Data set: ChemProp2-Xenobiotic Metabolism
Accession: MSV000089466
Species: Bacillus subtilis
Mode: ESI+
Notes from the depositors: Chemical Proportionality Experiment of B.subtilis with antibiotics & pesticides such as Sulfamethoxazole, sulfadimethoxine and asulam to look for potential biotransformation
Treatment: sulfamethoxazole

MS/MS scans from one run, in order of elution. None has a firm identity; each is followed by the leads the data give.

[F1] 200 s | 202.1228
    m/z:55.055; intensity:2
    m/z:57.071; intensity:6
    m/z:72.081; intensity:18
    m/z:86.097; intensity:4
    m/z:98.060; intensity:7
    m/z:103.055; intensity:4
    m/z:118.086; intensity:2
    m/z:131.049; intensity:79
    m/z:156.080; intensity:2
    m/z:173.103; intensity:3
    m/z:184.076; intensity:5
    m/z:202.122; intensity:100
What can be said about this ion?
Likely 1-Cinnamoylpyrrolidine, O=C(C=Cc1ccccc1)N1CCCC1 (C13H15NO, [M+H]+). Class: Cinnamic acids and derivatives.
Structure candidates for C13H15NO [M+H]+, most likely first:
- 1-Cinnamoylpyrrolidine, O=C(C=Cc1ccccc1)N1CCCC1: 80%
- something else: 20%
Peak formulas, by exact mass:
- 202.122 C13H16NO+ precursor
- 131.049 C9H7O+ (piece *C(=O)C=Cc1ccccc1)
- 103.055 C8H7+ (piece *C=Cc1ccccc1)
- 98.060 C5H8NO+ (piece *C(=O)N1CCCC1)
- 86.097 C5H12N+
- 72.081 C4H10N+ (piece *N1CCCC1)
- 57.071 C4H9+

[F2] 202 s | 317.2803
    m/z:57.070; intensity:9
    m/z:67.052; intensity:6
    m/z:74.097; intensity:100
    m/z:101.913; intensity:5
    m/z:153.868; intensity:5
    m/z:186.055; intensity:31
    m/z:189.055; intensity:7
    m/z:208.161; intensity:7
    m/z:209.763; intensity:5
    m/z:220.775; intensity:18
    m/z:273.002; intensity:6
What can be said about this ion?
By mass alone: 74.097 C4H12N+, 57.070 C4H9+.

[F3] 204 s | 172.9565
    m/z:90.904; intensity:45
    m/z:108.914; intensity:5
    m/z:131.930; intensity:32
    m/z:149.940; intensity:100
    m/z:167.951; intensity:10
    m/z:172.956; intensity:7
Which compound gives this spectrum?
Reads as inorganic or metal-containing ion.

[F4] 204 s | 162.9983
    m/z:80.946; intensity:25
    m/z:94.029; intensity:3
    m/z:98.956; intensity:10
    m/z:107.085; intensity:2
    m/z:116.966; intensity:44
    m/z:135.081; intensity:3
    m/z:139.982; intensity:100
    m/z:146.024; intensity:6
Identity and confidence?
Reads as inorganic or metal-containing ion.

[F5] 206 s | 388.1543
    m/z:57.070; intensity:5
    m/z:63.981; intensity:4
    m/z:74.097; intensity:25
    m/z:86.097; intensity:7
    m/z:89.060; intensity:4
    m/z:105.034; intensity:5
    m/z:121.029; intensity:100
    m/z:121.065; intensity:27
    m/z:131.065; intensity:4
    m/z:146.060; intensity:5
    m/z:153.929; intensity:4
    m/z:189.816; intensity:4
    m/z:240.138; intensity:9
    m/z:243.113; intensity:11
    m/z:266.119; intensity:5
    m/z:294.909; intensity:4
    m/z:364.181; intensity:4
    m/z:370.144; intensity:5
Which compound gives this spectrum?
Tentative composition C24H22NO4+.
Peak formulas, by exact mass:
- 370.144 C24H20NO3+ (loss of H2O)
- 266.119 C17H16NO2+
- 240.138 C16H18NO+
- 146.060 C9H8NO+
- 121.065 C8H9O+
- 121.029 C7H5O2+
- 105.034 C7H5O+
- 86.097 C5H12N+
- 74.097 C4H12N+
- 57.070 C4H9+

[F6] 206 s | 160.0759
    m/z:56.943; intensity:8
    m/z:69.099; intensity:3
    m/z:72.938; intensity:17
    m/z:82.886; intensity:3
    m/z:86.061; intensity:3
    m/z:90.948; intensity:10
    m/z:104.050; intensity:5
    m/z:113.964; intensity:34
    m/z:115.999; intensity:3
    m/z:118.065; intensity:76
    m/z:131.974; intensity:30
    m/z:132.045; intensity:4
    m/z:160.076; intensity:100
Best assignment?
Likely formula C10H9NO ([M+H]+, ion C10H10NO+).

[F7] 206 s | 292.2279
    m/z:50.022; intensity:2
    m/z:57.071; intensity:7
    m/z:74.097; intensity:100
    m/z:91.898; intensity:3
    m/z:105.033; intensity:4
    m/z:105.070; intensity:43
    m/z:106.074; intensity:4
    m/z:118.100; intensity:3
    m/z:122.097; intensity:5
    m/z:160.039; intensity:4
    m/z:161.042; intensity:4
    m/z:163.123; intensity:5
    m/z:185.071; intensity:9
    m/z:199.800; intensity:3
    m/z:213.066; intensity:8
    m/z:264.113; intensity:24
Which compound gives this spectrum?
Tentative composition C18H30NO2+.
Peak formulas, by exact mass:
- 122.097 C8H12N+
- 105.070 C8H9+
- 74.097 C4H12N+
- 57.071 C4H9+

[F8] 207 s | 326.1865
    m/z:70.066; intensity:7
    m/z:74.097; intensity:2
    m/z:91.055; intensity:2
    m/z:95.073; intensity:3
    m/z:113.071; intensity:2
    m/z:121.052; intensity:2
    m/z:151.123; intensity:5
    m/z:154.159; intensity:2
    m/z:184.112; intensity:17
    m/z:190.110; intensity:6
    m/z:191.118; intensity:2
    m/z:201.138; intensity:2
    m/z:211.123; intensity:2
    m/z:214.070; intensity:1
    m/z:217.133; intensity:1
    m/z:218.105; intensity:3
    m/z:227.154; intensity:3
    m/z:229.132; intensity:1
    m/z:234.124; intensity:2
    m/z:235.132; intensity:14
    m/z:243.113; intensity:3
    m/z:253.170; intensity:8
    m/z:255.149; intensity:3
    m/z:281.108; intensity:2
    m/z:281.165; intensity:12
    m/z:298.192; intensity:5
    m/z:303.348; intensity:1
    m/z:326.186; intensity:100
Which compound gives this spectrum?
Tentative composition C19H24N3O2+.
Peak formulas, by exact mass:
- 326.186 C19H24N3O2+ precursor
- 298.192 C18H24N3O+ (loss of CO)
- 281.165 C18H21N2O+ (loss of CH3NO)
- 255.149 C16H19N2O+ (loss of C3H5NO)
- 253.170 C17H21N2+ (loss of C2H3NO2)
- 243.113 C14H15N2O2+ (loss of C5H9N)
- 235.132 C12H17N3O2+•
- 234.124 C12H16N3O2+ (loss of C7H8)
- 227.154 C15H19N2+ (loss of C4H5NO2)
- 218.105 C12H14N2O2+•
- 211.123 C14H15N2+
- 201.138 C13H17N2+
- 191.118 C11H15N2O+
- 190.110 C11H14N2O+•
- 184.112 C13H14N+
- 151.123 C9H15N2+
- 121.052 C7H7NO+•
- 113.071 C5H9N2O+
- 91.055 C7H7+
- 74.097 C4H12N+
- 70.066 C4H8N+

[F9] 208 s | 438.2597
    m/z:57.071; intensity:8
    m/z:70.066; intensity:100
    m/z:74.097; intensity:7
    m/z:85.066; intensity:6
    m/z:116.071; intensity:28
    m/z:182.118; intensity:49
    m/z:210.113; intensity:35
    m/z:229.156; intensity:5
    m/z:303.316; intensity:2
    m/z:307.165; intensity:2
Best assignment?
Likely formula C22H35N3O6 ([M+H]+, ion C22H36N3O6+). Class: Polypeptides.
Peak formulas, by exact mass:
- 229.156 C11H21N2O3+
- 210.113 C11H16NO3+
- 182.118 C10H16NO2+
- 116.071 C5H10NO2+
- 85.066 C5H9O+
- 74.097 C4H12N+
- 70.066 C4H8N+
- 57.071 C4H9+

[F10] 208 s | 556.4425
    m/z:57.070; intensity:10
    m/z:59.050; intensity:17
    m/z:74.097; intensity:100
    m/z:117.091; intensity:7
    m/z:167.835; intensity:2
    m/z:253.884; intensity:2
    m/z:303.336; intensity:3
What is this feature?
By mass alone: 117.091 C6H13O2+, 74.097 C4H12N+, 57.070 C4H9+.

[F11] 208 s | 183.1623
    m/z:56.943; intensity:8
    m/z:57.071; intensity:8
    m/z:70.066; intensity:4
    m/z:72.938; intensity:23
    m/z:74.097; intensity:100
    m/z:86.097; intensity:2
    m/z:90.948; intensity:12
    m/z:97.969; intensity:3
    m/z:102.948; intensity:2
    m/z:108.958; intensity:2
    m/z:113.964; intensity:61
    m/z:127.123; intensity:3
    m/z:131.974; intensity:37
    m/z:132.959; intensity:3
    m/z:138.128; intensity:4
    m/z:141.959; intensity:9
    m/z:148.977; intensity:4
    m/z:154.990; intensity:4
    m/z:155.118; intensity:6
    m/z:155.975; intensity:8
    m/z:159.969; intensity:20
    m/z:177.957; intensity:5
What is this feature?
By mass alone: 74.097 C4H12N+.

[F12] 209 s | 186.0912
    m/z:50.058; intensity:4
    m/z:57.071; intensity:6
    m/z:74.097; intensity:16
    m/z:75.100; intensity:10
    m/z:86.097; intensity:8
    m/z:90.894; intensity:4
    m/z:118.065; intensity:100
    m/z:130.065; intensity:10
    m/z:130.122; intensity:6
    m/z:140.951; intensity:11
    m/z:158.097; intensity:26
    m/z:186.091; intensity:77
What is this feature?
Tentatively N-(2-ethynylphenyl)cyclopropanecarboxamide, C#Cc1ccccc1NC(=O)C1CC1 (C12H11NO, [M+H]+).
Structure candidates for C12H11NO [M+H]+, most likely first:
- N-(2-ethynylphenyl)cyclopropanecarboxamide, C#Cc1ccccc1NC(=O)C1CC1: 54%
- N-(2-ethynylphenyl)but-2-enamide, C#Cc1ccccc1NC(=O)C=CC: 9%
- something else: 37%
Peak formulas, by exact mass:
- 186.091 C12H12NO+ precursor
- 158.097 C11H12N+ (loss of CO)
- 130.065 C9H8N+ (loss of C3H4O)
- 118.065 C8H8N+ (loss of C4H4O)

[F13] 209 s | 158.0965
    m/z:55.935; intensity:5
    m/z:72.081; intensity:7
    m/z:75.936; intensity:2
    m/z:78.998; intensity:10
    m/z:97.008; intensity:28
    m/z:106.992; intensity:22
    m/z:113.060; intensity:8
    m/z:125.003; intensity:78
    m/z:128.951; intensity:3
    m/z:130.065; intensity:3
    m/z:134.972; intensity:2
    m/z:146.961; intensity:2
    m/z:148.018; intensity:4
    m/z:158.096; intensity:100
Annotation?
The ion is C11H12N+. Possibly formed in the source. Much of the strong signal is not assigned to this ion.

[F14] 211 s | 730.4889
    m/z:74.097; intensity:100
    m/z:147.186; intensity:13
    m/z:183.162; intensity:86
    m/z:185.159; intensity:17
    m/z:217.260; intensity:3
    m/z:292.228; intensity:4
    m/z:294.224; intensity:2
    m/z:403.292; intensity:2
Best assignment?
Tentative formulas, best first: C42H68NO9+, score 0.61. If right, neutral C42H67NO9, [M+H]+. If C42H68NO9+: main product ions: 292.228 C18H30NO2+, 74.097 C4H12N+.

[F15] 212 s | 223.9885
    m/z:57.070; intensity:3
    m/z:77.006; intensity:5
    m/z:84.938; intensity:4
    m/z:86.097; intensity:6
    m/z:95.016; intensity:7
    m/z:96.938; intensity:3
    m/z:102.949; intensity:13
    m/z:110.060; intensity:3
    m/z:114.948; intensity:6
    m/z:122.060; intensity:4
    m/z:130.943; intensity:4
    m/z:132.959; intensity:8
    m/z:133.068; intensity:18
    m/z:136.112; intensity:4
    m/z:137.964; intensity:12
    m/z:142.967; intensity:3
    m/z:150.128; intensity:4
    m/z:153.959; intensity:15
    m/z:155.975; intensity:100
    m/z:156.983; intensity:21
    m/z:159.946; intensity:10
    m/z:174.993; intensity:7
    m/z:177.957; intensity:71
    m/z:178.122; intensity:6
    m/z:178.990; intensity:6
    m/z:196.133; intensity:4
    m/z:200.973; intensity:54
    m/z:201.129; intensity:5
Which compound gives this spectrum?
Reads as inorganic or metal-containing ion.

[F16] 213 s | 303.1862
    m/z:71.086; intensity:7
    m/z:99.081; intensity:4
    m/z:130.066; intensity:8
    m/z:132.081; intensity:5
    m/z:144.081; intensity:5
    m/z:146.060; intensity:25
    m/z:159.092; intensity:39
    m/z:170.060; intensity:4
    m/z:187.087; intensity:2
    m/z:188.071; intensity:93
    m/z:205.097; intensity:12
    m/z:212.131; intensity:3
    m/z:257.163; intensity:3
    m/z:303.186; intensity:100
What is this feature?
By mass alone: 159.092 C10H11N2+, 144.081 C10H10N+, 130.066 C9H8N+, 71.086 C5H11+.

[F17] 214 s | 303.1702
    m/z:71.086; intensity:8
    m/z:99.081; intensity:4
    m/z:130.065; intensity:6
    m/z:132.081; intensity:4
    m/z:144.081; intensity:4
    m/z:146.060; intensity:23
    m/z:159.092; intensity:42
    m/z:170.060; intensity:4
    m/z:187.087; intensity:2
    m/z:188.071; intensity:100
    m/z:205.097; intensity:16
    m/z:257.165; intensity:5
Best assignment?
Likely formula C17H22N2O3 ([M+H]+, ion C17H23N2O3+). Class: Carboxylic acids and derivatives.
Structure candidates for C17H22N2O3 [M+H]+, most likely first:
- 2-(hexanoylamino)-3-(1H-indol-3-yl)propanoic acid, CCCCCC(=O)NC(Cc1c[nH]c2ccccc12)C(=O)O (in silico): 9%
- 3-(1H-indol-3-yl)-2-(3-methylpentanoylamino)propanoic acid, CCC(C)CC(=O)NC(Cc1c[nH]c2ccccc12)C(=O)O: 8%
- CC(C)C(C)C(=O)NC(Cc1c[nH]c2ccccc12)C(=O)O: 7%
- something else: 76%
Peak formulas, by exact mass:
- 257.165 C16H21N2O+ (loss of CH2O2)
- 205.097 C11H13N2O2+ (loss of C6H10O)
- 188.071 C11H10NO2+
- 159.092 C10H11N2+
- 146.060 C9H8NO+
- 132.081 C9H10N+
- 130.065 C9H8N+
- 99.081 C6H11O+
- 71.086 C5H11+

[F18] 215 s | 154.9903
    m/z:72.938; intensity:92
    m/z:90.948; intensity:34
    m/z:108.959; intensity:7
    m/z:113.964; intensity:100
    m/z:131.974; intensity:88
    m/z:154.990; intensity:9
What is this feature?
Reads as inorganic or metal-containing ion.

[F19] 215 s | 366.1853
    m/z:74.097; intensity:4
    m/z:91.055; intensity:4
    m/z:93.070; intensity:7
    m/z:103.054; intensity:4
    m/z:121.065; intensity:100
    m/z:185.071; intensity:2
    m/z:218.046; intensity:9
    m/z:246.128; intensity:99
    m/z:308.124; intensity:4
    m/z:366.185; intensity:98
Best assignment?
Tentative composition C26H24NO+.
Peak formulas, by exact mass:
- 366.185 C26H24NO+ precursor
- 246.128 C18H16N+
- 121.065 C8H9O+
- 103.054 C8H7+
- 93.070 C7H9+
- 74.097 C4H12N+
